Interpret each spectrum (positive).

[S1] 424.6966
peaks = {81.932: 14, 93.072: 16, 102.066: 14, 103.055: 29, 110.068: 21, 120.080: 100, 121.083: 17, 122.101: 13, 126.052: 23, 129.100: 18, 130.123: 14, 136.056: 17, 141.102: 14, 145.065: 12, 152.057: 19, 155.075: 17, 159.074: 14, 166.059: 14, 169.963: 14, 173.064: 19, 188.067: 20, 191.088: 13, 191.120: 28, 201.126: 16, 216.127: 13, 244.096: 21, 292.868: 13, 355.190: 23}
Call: Low-mass fragments fit 103.055 C8H7+. tR 0.9 min.

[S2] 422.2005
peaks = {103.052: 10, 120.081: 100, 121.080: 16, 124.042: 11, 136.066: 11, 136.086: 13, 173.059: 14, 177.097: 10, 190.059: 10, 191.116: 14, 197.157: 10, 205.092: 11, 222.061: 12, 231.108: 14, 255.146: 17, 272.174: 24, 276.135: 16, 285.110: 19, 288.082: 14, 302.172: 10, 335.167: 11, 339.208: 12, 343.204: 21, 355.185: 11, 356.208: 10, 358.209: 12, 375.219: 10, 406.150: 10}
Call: No annotation. tR 1.2 min.

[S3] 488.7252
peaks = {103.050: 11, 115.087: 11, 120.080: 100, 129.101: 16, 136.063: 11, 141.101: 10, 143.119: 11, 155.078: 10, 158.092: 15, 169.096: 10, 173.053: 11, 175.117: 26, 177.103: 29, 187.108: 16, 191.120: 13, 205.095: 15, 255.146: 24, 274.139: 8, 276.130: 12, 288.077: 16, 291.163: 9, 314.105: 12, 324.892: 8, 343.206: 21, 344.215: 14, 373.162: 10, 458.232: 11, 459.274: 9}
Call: Low-mass fragments fit 143.119 C7H15N2O+, 115.087 C5H11N2O+. tR 2.2 min.

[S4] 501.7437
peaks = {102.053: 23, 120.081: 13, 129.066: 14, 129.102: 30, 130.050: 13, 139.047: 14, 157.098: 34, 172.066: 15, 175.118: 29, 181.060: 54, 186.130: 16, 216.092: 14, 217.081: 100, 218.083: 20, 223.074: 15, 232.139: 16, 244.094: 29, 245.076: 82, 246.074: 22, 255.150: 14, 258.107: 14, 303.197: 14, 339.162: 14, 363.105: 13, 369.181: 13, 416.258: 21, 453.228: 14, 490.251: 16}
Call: Low-mass fragments fit 130.050 C5H8NO3+. tR 2.7 min.

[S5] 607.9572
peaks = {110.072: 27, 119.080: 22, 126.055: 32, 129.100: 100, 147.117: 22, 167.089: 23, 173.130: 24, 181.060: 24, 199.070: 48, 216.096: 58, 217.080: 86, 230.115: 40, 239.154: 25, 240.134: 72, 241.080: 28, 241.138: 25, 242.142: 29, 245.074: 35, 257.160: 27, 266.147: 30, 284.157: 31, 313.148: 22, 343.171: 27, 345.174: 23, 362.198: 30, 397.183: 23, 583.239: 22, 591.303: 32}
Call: Low-mass fragments fit 147.117 C11H15+. tR 2.9 min.

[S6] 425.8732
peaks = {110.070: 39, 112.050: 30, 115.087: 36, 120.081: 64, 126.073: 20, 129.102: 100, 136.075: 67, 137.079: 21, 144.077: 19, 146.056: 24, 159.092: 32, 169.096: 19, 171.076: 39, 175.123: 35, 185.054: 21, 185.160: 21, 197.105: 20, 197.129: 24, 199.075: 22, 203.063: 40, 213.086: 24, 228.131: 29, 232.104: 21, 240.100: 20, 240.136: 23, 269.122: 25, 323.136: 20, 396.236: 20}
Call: Low-mass fragments fit 115.087 C5H11N2O+. tR 2.9 min.

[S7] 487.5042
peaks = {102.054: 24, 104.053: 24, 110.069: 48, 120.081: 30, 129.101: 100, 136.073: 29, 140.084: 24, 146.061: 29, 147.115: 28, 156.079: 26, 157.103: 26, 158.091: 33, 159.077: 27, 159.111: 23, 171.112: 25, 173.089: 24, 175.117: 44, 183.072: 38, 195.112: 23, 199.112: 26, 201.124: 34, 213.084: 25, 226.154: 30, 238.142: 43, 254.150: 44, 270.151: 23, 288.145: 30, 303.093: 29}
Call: Low-mass fragments fit 102.054 C4H8NO2+. tR 3.0 min.

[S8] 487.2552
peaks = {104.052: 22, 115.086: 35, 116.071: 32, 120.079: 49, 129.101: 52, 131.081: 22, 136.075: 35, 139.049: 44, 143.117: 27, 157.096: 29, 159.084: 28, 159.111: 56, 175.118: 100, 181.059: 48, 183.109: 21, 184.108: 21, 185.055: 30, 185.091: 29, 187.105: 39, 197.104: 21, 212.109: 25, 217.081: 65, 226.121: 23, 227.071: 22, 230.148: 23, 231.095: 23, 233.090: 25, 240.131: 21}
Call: Low-mass fragments fit 116.071 C5H10NO2+, 115.086 C5H11N2O+. tR 3.0 min.

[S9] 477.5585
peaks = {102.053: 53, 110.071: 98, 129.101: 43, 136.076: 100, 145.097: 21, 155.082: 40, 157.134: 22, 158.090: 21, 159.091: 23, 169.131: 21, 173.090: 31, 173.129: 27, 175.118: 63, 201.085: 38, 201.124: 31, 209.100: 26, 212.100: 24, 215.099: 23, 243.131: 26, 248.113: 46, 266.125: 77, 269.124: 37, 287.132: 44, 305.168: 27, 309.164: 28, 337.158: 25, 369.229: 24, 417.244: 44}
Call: Low-mass fragments fit 102.053 C4H8NO2+. tR 3.0 min.

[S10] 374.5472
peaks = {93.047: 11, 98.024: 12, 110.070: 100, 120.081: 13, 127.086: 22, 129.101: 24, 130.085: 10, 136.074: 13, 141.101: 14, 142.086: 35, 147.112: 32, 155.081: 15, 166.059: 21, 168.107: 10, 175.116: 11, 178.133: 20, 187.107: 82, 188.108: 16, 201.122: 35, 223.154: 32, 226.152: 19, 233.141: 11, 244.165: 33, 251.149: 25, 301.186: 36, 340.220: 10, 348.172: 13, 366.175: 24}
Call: Low-mass fragments fit 98.024 C4H4NO2+. tR 3.1 min.

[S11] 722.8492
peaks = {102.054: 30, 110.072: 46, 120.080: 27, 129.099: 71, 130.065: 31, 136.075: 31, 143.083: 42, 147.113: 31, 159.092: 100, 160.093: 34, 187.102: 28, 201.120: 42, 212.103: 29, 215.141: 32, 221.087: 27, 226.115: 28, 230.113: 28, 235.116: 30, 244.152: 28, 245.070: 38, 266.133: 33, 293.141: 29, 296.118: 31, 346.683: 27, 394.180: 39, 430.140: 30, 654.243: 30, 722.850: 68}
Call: Low-mass fragments fit 130.065 C9H8N+, 102.054 C4H8NO2+. Commonly read as 130.065 (indole methylene), though other structures fit. tR 3.3 min.

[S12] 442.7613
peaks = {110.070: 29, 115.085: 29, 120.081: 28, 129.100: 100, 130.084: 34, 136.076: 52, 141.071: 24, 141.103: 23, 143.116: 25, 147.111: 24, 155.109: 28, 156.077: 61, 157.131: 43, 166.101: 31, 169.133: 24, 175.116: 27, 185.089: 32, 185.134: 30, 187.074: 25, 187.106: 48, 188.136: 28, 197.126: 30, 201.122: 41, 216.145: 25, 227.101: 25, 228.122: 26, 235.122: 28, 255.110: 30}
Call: Low-mass fragments fit 141.103 C7H13N2O+, 115.085 C5H11N2O+. tR 3.4 min.

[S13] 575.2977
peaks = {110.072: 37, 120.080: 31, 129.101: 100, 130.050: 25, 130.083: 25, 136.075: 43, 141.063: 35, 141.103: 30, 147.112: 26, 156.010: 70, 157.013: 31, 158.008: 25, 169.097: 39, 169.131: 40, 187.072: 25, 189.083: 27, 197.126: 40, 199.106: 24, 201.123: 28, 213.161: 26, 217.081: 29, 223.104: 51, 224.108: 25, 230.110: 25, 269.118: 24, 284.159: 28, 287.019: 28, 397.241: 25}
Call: Low-mass fragments fit 147.112 C6H15N2O2+, 141.103 C7H13N2O+. tR 3.5 min.

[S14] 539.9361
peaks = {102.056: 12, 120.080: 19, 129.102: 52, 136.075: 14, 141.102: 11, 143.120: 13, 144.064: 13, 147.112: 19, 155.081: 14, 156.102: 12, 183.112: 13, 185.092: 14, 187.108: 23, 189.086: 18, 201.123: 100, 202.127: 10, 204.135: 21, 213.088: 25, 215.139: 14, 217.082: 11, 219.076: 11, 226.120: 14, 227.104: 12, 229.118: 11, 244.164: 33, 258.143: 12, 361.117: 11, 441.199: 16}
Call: Low-mass fragments fit 147.112 C6H15N2O2+, 102.056 C4H8NO2+. tR 3.9 min.

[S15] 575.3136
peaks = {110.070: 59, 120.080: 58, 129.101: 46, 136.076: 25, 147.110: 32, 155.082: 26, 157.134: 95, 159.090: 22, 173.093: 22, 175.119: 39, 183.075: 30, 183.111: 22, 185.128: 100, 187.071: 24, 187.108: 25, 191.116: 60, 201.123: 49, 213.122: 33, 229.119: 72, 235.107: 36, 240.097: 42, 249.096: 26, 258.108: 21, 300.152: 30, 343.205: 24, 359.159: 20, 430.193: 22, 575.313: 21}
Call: No annotation. tR 3.9 min.

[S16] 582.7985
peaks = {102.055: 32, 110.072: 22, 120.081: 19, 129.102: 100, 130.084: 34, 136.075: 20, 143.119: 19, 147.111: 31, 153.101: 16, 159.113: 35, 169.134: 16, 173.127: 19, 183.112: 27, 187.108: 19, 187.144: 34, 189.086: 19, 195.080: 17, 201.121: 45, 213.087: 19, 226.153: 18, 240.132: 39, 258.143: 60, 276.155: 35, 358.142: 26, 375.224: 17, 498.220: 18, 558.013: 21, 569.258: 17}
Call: Low-mass fragments fit 147.111 C6H15N2O2+, 143.119 C7H15N2O+, 102.055 C4H8NO2+. tR 4.0 min.

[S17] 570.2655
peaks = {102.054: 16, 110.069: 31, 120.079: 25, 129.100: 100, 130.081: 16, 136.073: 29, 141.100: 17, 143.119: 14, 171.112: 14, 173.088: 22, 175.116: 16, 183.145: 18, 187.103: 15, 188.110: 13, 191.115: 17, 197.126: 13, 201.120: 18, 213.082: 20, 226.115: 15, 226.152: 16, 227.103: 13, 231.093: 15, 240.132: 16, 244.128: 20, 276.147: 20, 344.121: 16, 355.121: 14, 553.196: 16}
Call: Low-mass fragments fit 143.119 C7H15N2O+, 102.054 C4H8NO2+. tR 4.1 min.

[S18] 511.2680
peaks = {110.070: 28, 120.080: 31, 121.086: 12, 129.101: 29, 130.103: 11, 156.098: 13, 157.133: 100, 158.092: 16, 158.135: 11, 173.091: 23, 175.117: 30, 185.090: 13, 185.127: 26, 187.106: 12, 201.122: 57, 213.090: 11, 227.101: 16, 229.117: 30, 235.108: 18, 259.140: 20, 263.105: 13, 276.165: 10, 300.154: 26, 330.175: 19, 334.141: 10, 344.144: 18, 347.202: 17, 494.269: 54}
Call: Unassigned. tR 4.3 min.

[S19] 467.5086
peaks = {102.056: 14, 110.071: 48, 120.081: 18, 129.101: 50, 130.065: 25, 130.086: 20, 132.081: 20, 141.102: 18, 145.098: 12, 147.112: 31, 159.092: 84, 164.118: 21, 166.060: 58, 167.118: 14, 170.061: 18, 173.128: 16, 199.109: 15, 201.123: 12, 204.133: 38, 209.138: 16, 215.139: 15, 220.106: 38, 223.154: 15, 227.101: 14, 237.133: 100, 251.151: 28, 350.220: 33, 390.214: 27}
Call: Low-mass fragments fit 132.081 C9H10N+, 102.056 C4H8NO2+. tR 4.3 min.

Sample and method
Sample origin: Homo sapiens
Mass spectrometer: maXis
Sample: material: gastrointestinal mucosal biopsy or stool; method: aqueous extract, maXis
Title: Human dataset
MassIVE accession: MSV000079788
